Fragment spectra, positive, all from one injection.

spec = Spectrum(title=1, precursor=344.2303, mass_to_charge=np.array([327.2014,283.1753,243.0566,239.1497,199.0659,185.0827,177.1141,164.0794,163.0763,134.0897,133.0868,123.0430,106.0384,105.0345,90.0662,89.0609]), abundance=np.array([8,7,4,8,3,7,21,8,100,4,68,3,10,87,4,84]), ann=["C14H31O8+","C12H27O7+ (piece *OCCOCCOCCOCCOCCOCCO)","","C10H23O6+ (piece *OCCOCCOCCOCCOCCO)","","C9H13O4+","C8H17O4+ (piece *CCOCCOCCOCCO)","","C10H11O2+","","C6H13O3+ (piece *CCOCCOCCO)","","","C7H5O+","","C4H9O2+ (piece *CCOCCO)"])
ID: [M+NH4]+ of C14H30O8, probably heptaethylene glycol, OCCOCCOCCOCCOCCOCCOCCO. Likely class: Organooxygen compounds. Confidence 0.88. Retention time: 156 s.
Possible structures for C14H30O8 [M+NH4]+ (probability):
88% heptaethylene glycol, OCCOCCOCCOCCOCCOCCOCCO
12% something else

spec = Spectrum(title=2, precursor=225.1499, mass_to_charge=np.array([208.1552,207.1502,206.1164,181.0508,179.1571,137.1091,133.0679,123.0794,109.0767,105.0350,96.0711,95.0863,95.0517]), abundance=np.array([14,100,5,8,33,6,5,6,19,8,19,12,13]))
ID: Small ions: 95.0863 C7H11+. Retention time: 164 s.

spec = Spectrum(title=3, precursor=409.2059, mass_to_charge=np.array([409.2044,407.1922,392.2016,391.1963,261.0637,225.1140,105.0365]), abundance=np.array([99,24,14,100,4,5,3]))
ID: Mass differences fit H2O to 391.1963. Tentative formulas, best first: C23H26FN4O2+, score 0.54; C23H29N4OS+, score 0.18. Top candidate: [M+H]+ of C23H25FN4O2. Retention time: 162 s.

spec = Spectrum(title=4, precursor=360.1835, mass_to_charge=np.array([259.0461,217.0739,197.0793,185.0796,182.0523,181.0500,179.0739,164.0783,163.0765,155.0721,153.0561,151.0395,149.0598,140.0474,105.0350,85.0315]), abundance=np.array([4,5,7,5,4,100,5,4,59,7,7,11,9,10,28,5]), ann=["","","C10H13O4+","C9H13O4+","","C9H9O4+","","","C10H11O2+","C8H11O3+","C8H9O3+","C8H7O3+","C9H9O2+","","C7H5O+",""])
ID: Ion formula probably C20H26NO5+. Likely class: Benzene and substituted derivatives. A better scan would help confirm this. Confidence 0.74. Retention time: 138 s.
Possible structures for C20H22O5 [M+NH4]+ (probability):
30% Di(propylene glycol) dibenzoate, CC(COCC(C)OC(=O)c1ccccc1)OC(=O)c1ccccc1
5% 2-(2-benzoyloxypropoxy)propyl benzoate, CC(COC(=O)c1ccccc1)OCC(C)OC(=O)c1ccccc1
4% 3-(3-benzoyloxypropoxy)propyl benzoate, O=C(OCCCOCCCOC(=O)c1ccccc1)c1ccccc1
61% something else

spec = Spectrum(title=5, precursor=343.1558, mass_to_charge=np.array([341.1908,341.1559,231.0542,164.0791,163.0762,154.0641,153.0544,137.0619,106.0371,105.0345]), abundance=np.array([3,4,4,13,98,3,4,3,14,100]), ann=["","","","","C10H11O2+","","","","","C7H5O+"])
ID: Tentatively Di(propylene glycol) dibenzoate, CC(COCC(C)OC(=O)c1ccccc1)OC(=O)c1ccccc1 (C20H22O5, [M+H]+). Likely class: Benzene and substituted derivatives. Confidence 0.60. Retention time: 154 s.
Possible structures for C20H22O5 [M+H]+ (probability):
60% Di(propylene glycol) dibenzoate, CC(COCC(C)OC(=O)c1ccccc1)OC(=O)c1ccccc1
11% 2-(2-benzoyloxypropoxy)propyl benzoate, CC(COC(=O)c1ccccc1)OCC(C)OC(=O)c1ccccc1
10% 3-(3-benzoyloxypropoxy)propyl benzoate, O=C(OCCCOCCCOC(=O)c1ccccc1)c1ccccc1
9% 2-(1-benzoyloxypropan-2-yloxy)propyl benzoate, CC(COC(=O)c1ccccc1)OC(C)COC(=O)c1ccccc1
10% something else

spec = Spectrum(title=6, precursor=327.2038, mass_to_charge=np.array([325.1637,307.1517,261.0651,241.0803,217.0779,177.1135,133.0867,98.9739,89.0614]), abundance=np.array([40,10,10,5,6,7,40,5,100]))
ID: Ion C15H27N4O4+, likely [M+H]+ of C15H26N4O4; structure open. A better scan would help confirm this. Confidence 0.86. Retention time: 157 s.
Possible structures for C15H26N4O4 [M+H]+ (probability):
11% CC=C(N)C(=O)N1CCCC1C(=O)NC(CCCCN)C(=O)O (in silico)
89% something else

spec = Spectrum(title=7, precursor=432.2846, mass_to_charge=np.array([416.2602,415.2584,371.2296,249.0639,231.0536,177.1134,134.0877,133.0866,89.0612,87.0444]), abundance=np.array([3,12,4,7,6,30,5,100,70,4]), ann=["","C18H39O10+","C16H35O9+ (piece *OCCOCCOCCOCCOCCOCCOCCOCCO)","","","C8H17O4+ (piece *CCOCCOCCOCCO)","","C6H13O3+ (piece *CCOCCOCCO)","C4H9O2+ (piece *CCOCCO)",""])
ID: [M+NH4]+ of C18H38O10, probably Nonaethylene glycol, OCCOCCOCCOCCOCCOCCOCCOCCOCCO. Likely class: Organooxygen compounds. Confidence 0.86. Retention time: 179 s.
Possible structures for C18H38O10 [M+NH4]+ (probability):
86% Nonaethylene glycol, OCCOCCOCCOCCOCCOCCOCCOCCOCCO
14% something else

spec = Spectrum(title=8, precursor=283.1532, mass_to_charge=np.array([283.1538,281.1386,266.1447,265.1437,233.0727,215.0569,215.0250,197.0138,177.1386,167.0694,163.0738,153.0583,147.0812,135.0815,123.0822,121.0652,105.0350,95.0866]), abundance=np.array([100,36,4,56,5,5,5,4,6,12,4,4,4,4,5,7,7,4]), ann=["C15H23O5+ precursor","","","C15H21O4+","","","","","","C9H11O3+","C10H11O2+","","C10H11O+","C9H11O+","C8H11O+","C8H9O+","C7H5O+","C7H11+"])
ID: Ion formula probably C15H23O5+. A better scan would help confirm this. Confidence 0.68. Retention time: 168 s.

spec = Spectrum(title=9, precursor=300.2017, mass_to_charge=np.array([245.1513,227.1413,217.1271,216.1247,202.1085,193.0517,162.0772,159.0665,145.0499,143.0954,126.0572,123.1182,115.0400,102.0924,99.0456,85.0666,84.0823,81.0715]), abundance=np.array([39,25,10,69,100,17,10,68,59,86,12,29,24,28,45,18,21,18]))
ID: Small ions: 123.1182 C9H15+, 85.0666 C5H9O+, 84.0823 C5H10N+, 81.0715 C6H9+. Often a marker: 84.0823 (lysine or pipecolate immonium); isomers are possible. Retention time: 171 s.

spec = Spectrum(title=10, precursor=315.1241, mass_to_charge=np.array([150.0637,149.0603,123.1169,105.0345,102.0921]), abundance=np.array([8,100,3,38,14]), ann=["","C9H9O2+","","C7H5O+",""])
ID: Likely Diethylene glycol dibenzoate, O=C(OCCOCCOC(=O)c1ccccc1)c1ccccc1 or a close isomer (C18H18O5, [M+H]+). Confidence 0.89. Retention time: 141 s.
Possible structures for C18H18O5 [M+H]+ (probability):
48% Diethylene glycol dibenzoate, O=C(OCCOCCOC(=O)c1ccccc1)c1ccccc1
52% something else

spec = Spectrum(title=11, precursor=453.2332, mass_to_charge=np.array([453.2351,451.2165,451.1654,436.2249,435.2229,391.1984,259.0823,251.1289,239.1278,225.1101,181.0520,151.0378,105.0344]), abundance=np.array([100,58,5,13,58,5,5,10,19,27,8,7,7]), ann=["C19H34N4NaO7+ precursor","","","","C19H32N4NaO6+","","","C14H19O4+","","","","","C7H5O+"])
ID: Ion C19H34N4NaO7+, likely [M+Na]+ of C19H34N4O7; structure open. Another ion of the same compound would help confirm this. Confidence 0.90. Retention time: 174 s.

spec = Spectrum(title=12, precursor=187.0975, mass_to_charge=np.array([151.0761,124.0844,123.0814,109.0702,107.0494,105.0709,105.0454,96.0919,95.0870,95.0512,93.0711,86.0634,81.0717,79.0545,77.0388,67.0572]), abundance=np.array([4,9,86,4,4,22,6,4,100,14,14,4,41,21,4,7]), ann=["C9H11O2+","","C8H11O+","","C7H7O+","C8H9+","","","C7H11+","C6H7O+","C7H9+","","C6H9+","C6H7+","",""])
ID: Ion C9H15O4+, likely [M+H]+ of C9H14O4; structure open. A better scan would help confirm this. Confidence 0.88. Retention time: 159 s.

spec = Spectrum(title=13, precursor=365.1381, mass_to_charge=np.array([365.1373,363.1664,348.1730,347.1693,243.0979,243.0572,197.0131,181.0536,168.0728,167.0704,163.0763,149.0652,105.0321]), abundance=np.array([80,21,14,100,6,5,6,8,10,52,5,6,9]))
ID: Ion formula probably C20H22NaO5+. Another ion of the same compound would help confirm this. Retention time: 145 s.

spec = Spectrum(title=14, precursor=211.1340, mass_to_charge=np.array([179.0327,165.1385,151.1212,149.0594,135.0818,107.0869,106.0376,105.0347,99.0437,95.0500]), abundance=np.array([8,6,5,48,14,6,8,100,17,16]), ann=["","","","C9H9O2+","C9H11O+","C8H11+","","C7H5O+","C5H7O2+","C6H7O+"])
ID: Ion C12H19O3+, likely [M+H]+ of C12H18O3; structure open. A better scan would help confirm this. Confidence 0.71. Retention time: 151 s.

spec = Spectrum(title=15, precursor=307.0881, mass_to_charge=np.array([307.0890,242.1130,241.1097,213.1134,204.0447,186.0336,184.0071,148.0513,136.0403,125.0694,124.0873,123.0799,122.0726,120.0447,108.0447,96.0700,95.0620,93.0357]), abundance=np.array([80,8,52,17,61,17,43,53,35,9,100,60,10,55,15,13,10,17]), ann=["C13H15N4O3S+ precursor","","C13H13N4O+","C12H13N4+","C6H10N3O3S+","C6H8N3O2S+ (piece *S(=O)(=O)Nc1nc(C)cc(C)n1)","C7H6NO3S+ (piece *S(=O)(=O)c1ccc(NC=O)cc1)","C7H6N3O+","C7H6NO2+","C6H9N2O+","C6H10N3+ (piece *Nc1nc(C)cc(C)n1)","C8H11O+","C6H8N3+ (piece *Nc1nc(C)cc(C)n1)","C7H6NO+ (piece *c1ccc(NC=O)cc1)","C6H6NO+","","C5H7N2+",""])
ID: [M+H]+ of C13H14N4O3S, probably Cc1cc(C)nc(NS(=O)(=O)c2ccc(NC=O)cc2)n1. Likely class: Benzene and substituted derivatives. Confidence 0.72. Retention time: 159 s.
Possible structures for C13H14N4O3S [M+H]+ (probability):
72% Cc1cc(C)nc(NS(=O)(=O)c2ccc(NC=O)cc2)n1
28% something else

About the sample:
Species: Homo sapiens
Mass spectrometer: maXis
Preparation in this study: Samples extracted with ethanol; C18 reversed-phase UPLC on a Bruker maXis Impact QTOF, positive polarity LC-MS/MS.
Material: oral cavity swab
Method: C18 RP-UPLC maXis Impact positive mode
Clinical group: healthy late preterm infant
